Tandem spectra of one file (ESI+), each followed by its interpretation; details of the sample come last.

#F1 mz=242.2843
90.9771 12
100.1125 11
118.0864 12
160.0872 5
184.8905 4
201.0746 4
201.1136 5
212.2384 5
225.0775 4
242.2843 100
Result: Ion formula probably C16H36N+. A better scan would help confirm this. tR 14.1 min.

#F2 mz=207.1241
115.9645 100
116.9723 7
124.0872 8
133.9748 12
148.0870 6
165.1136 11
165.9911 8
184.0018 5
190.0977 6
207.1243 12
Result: Composition C10H15N4O+; not identified further. A better scan would help confirm this. Much of the strong signal is not assigned to this ion. tR 14.1 min.

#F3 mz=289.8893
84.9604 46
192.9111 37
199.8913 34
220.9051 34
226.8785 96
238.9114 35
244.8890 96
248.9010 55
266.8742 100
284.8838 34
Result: Likely inorganic or metal-containing ion. tR 14.1 min.

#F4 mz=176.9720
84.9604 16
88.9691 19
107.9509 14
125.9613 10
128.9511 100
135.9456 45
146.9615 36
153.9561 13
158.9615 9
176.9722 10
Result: Likely inorganic or metal-containing ion. tR 14.2 min.

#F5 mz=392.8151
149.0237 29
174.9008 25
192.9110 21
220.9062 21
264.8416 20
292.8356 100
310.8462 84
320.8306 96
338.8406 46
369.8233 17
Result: Likely inorganic or metal-containing ion. tR 14.2 min.

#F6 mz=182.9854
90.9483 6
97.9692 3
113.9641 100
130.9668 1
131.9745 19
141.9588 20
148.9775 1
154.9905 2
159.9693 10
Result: Likely inorganic or metal-containing ion. tR 15.0 min.

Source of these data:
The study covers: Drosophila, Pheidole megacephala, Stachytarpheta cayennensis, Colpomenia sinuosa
MS platform: Q Exactive
Method: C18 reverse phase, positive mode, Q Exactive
Latitude and longitude as deposited: 21.64 N, 158.06 W
Extract: methanol-water (7:3)
Dataset: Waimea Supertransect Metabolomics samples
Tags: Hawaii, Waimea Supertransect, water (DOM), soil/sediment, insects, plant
